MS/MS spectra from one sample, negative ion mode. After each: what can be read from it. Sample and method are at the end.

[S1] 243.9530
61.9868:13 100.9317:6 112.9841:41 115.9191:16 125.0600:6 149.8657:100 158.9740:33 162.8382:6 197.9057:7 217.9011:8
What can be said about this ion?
Reads as inorganic or metal-containing ion. (p = 0.80) The spectrum may be mixed. It comes off at 29.6 min. CE 21.5.

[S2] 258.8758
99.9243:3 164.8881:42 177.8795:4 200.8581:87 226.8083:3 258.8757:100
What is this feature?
Reads as inorganic or metal-containing ion. A better scan would help confirm this. (p = 0.78) The spectrum may be mixed. It comes off at 29.6 min. CE 21.5.

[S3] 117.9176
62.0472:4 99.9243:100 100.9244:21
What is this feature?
Reads as inorganic or metal-containing ion. A better scan would help confirm this. (p = 0.78) The spectrum may be mixed. It comes off at 29.8 min. CE 21.5.

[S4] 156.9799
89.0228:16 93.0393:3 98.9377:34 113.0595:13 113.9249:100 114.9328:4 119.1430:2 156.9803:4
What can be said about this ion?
Reads as inorganic or metal-containing ion. (p = 0.80). It comes off at 29.6 min. CE 21.5.

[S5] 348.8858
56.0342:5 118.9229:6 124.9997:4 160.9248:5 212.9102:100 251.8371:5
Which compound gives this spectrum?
Reads as inorganic or metal-containing ion. (p = 0.65). It comes off at 29.7 min. CE 21.5.

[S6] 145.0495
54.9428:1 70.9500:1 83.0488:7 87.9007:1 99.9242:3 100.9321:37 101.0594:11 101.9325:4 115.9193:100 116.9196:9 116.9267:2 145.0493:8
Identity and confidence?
Reads as inorganic or metal-containing ion. (p = 0.80) The spectrum may be mixed. It comes off at 29.7 min. CE 21.5.

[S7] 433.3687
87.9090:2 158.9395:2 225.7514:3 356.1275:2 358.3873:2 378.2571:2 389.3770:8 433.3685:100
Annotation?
Composition C28H49O3-; not identified further. A better scan would help confirm this. It comes off at 29.7 min. CE 21.5.

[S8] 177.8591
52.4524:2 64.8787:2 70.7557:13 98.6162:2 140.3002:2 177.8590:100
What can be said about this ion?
Reads as inorganic or metal-containing ion. A better scan would help confirm this. (p = 0.78). It comes off at 29.6 min. CE 21.5.

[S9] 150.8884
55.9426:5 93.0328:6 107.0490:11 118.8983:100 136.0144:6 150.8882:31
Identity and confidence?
Reads as inorganic or metal-containing ion. A better scan would help confirm this. (p = 0.78). It comes off at 29.7 min. CE 21.5.

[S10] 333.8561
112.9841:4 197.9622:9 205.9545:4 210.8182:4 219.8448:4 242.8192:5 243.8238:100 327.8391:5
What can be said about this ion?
Reads as inorganic or metal-containing ion. A better scan would help confirm this. (p = 0.78). It comes off at 29.7 min. CE 21.5.

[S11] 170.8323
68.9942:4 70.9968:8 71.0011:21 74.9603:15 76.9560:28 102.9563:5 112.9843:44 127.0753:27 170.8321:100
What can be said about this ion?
Reads as inorganic or metal-containing ion. (p = 0.80) The spectrum may be mixed. It comes off at 29.7 min. CE 21.5.

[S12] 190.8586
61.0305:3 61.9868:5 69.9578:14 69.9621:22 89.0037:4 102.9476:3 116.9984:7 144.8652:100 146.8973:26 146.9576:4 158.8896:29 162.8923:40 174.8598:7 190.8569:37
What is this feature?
Reads as inorganic or metal-containing ion. (p = 0.80) The spectrum may be mixed. It comes off at 29.6 min. CE 21.5.

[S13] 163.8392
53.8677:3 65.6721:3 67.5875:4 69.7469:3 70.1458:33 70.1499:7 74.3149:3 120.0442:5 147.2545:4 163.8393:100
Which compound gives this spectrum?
Reads as inorganic or metal-containing ion. A better scan would help confirm this. (p = 0.78). It comes off at 29.6 min. CE 21.5.

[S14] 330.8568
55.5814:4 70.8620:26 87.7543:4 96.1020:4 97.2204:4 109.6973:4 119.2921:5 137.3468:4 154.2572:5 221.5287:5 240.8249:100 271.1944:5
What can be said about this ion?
Reads as inorganic or metal-containing ion. A better scan would help confirm this. (p = 0.78). It comes off at 29.6 min. CE 21.5.

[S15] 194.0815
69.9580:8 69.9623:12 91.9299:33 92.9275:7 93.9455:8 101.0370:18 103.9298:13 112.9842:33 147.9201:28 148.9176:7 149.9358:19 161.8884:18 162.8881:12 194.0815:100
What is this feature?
Reads as inorganic or metal-containing ion. (p = 0.80) The spectrum may be mixed. It comes off at 29.6 min. CE 21.5.

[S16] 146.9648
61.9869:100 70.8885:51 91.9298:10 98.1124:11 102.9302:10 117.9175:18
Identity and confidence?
Reads as inorganic or metal-containing ion. A better scan would help confirm this. (p = 0.78). It comes off at 29.6 min. CE 21.5.

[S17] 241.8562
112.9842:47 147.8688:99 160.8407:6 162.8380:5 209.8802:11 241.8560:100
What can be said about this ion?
Reads as inorganic or metal-containing ion. A better scan would help confirm this. (p = 0.78). It comes off at 29.7 min. CE 21.5.

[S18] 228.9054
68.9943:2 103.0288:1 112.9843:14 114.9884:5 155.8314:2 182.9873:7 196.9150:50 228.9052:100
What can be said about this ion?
Reads as inorganic or metal-containing ion. (p = 0.80). It comes off at 29.7 min. CE 21.5.

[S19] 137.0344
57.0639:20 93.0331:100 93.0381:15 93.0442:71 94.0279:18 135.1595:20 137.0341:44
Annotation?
Neutral losses: CO2 to 93.0442. Formula: undetermined. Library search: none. The spectrum may be mixed. It comes off at 29.6 min. CE 21.5.

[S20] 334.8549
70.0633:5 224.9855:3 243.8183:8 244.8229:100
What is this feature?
Reads as inorganic or metal-containing ion. (p = 0.65). It comes off at 29.7 min. CE 21.5.

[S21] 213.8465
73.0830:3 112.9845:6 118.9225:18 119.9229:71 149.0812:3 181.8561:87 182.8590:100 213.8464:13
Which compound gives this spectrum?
Reads as inorganic or metal-containing ion. (p = 0.80) The spectrum may be mixed. It comes off at 29.7 min. CE 21.5.

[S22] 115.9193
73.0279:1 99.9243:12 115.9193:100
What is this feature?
Reads as inorganic or metal-containing ion. A better scan would help confirm this. (p = 0.78). It comes off at 29.6 min. CE 21.5.

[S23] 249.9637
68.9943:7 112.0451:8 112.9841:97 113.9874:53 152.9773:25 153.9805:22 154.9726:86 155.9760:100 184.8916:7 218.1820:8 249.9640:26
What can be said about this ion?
Reads as inorganic or metal-containing ion. (p = 0.80). It comes off at 29.6 min. CE 21.5.

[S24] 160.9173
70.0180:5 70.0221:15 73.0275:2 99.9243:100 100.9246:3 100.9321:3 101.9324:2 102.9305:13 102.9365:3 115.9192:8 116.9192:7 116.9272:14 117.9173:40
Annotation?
Reads as inorganic or metal-containing ion. (p = 0.80) The spectrum may be mixed. It comes off at 29.6 min. CE 21.5.

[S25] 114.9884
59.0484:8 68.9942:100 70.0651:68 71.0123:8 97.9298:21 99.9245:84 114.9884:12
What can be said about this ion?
Reads as inorganic or metal-containing ion. A better scan would help confirm this. (p = 0.78) The spectrum may be mixed. It comes off at 29.7 min. CE 21.5.

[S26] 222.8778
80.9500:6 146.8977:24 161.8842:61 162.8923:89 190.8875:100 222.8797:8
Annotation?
Reads as inorganic or metal-containing ion. (p = 0.80). It comes off at 29.8 min. CE 21.5.

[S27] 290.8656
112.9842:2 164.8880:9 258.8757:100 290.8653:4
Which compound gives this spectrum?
Reads as inorganic or metal-containing ion. A better scan would help confirm this. (p = 0.78). It comes off at 29.7 min. CE 21.5.

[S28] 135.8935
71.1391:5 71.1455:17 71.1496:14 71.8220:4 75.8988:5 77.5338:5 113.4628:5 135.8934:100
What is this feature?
Reads as inorganic or metal-containing ion. A better scan would help confirm this. (p = 0.78). It comes off at 29.6 min. CE 21.5.

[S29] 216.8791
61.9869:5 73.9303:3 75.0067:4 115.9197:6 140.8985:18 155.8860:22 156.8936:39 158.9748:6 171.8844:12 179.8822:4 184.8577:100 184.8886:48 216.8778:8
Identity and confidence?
Reads as inorganic or metal-containing ion. (p = 0.80) The spectrum may be mixed. It comes off at 29.7 min. CE 21.5.

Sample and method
Organism or sample type: Solanum lycopersicum
Acquired on: Thermo Q Exactive Plus Orbitrap
Study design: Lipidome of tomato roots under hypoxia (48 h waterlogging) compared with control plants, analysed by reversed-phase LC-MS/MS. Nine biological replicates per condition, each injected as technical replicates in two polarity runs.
Treatment: hypoxia (48 h waterlogging)
Material: roots
Strain: Moneymaker
Method: C30 reversed phase, negative mode
Extract: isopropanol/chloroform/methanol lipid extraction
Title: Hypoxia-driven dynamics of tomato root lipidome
